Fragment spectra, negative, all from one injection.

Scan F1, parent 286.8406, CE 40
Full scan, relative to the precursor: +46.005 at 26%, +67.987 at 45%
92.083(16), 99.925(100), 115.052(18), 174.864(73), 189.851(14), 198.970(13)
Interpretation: Reads as inorganic or metal-containing ion. Estimated probability 0.80. RT 13.6 min.

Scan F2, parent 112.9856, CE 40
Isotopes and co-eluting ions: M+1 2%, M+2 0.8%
68.995(100) [CF3- (CO2 lost)]
Interpretation: [M-H]- of C2HF3O2, probably Trifluoroacetic acid, O=C(O)C(F)(F)F. Class: Carboxylic acids and derivatives. This scan alone may not settle the call. Estimated probability 0.77. RT 13.6 min.
Possible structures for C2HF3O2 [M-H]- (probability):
  0.77 Trifluoroacetic acid, O=C(O)C(F)(F)F
  0.23 other

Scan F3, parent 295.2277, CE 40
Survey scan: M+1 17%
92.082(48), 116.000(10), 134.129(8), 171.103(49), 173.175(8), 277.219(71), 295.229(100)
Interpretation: Ion formula C18H31O3-; adduct and structure open. RT 13.6 min.

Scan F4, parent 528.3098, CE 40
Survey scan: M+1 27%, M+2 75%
92.083(45), 102.088(10), 126.114(10), 135.917(10), 140.074(10), 254.010(10), 319.685(10), 331.265(100) [C22H35O2-], 513.142(12)
Interpretation: Probably LPE 22:4, C27H48NO7P, as [M-H]-. Estimated probability 0.74. RT 13.6 min.

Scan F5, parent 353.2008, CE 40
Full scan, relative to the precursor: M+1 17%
79.957(8), 94.876(4), 96.960(100) [HO4S-], 115.121(4), 353.201(69) [C16H33O6S- (precursor)]
Interpretation: Tentative composition C16H33O6S-. Estimated probability 0.60. RT 13.6 min.
Possible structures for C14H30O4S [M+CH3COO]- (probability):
  0.30 sodium-tetradecyl-sulfate, CCCCC(CC)CCC(CC(C)C)OS(=O)(=O)O
  0.70 other

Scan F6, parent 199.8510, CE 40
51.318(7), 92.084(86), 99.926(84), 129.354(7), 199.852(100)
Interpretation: Reads as inorganic or metal-containing ion. This scan alone may not settle the call. Estimated probability 0.78. RT 13.6 min.

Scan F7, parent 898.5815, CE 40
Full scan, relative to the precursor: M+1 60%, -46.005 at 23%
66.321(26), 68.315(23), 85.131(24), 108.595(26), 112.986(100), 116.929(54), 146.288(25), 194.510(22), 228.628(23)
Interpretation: Tentative composition C48H85NO12P-. This scan alone may not settle the call. Some main peaks are unassigned, so the spectrum may be mixed. RT 13.6 min.

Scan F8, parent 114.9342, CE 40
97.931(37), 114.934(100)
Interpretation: Reads as inorganic or metal-containing ion. This scan alone may not settle the call. Estimated probability 0.78. RT 13.7 min.

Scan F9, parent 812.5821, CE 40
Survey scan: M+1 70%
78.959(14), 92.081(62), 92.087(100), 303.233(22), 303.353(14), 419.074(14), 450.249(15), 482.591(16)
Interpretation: Ion formula C45H83NO9P-; adduct and structure open. This scan alone may not settle the call. Some main peaks are unassigned, so the spectrum may be mixed. RT 13.7 min.

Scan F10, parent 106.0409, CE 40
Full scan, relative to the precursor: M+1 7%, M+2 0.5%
64.019(13) [C4H2N- (CH2N2 lost)], 65.014(15) [C3HN2- (C2H3N lost)], 106.041(100) [C5H4N3- (precursor)]
Interpretation: Ion C5H4N3-, likely [M-H]- of C5H5N3; structure open. Estimated probability 0.98. RT 13.7 min.
Possible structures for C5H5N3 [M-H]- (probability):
  0.06 2-(1-aminoethylidene)propanedinitrile, CC(N)=C(C#N)C#N
  0.05 CC(CC#N)=NC#N (in silico)
  0.89 other

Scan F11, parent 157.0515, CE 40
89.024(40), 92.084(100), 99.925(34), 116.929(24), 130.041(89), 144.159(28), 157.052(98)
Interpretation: Precursor loses HCN to 130.041. RT 13.7 min.

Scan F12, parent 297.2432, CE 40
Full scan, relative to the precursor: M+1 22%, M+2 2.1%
183.012(2), 251.239(2) [C17H31O- (CH2O2 lost)], 279.234(2) [C18H31O2- (H2O lost)], 295.228(1), 297.244(100) [C18H33O3- (precursor)]
Interpretation: Ion formula C18H33O3-; adduct and structure open. Class: Fatty Acyls. Estimated probability 1.00. RT 13.7 min.

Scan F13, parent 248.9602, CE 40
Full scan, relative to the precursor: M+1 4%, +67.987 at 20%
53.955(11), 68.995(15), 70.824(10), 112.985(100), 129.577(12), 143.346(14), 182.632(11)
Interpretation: Reads as inorganic or metal-containing ion. This scan alone may not settle the call. Estimated probability 0.78. RT 13.7 min.

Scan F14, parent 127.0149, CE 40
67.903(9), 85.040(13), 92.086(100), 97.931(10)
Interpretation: Ion formula C4H3N2O3-; adduct and structure open. Some main peaks are unassigned, so the spectrum may be mixed. RT 13.7 min.

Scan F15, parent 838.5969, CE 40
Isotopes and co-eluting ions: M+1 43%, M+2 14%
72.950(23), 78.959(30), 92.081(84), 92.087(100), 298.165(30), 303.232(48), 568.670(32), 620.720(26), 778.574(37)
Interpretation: Tentative composition C47H85NO9P-. Some main peaks are unassigned, so the spectrum may be mixed. RT 13.7 min.

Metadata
Sample origin: Canis lupus familiaris
MS platform: Thermo Q Exactive Orbitrap
Material: serum
Run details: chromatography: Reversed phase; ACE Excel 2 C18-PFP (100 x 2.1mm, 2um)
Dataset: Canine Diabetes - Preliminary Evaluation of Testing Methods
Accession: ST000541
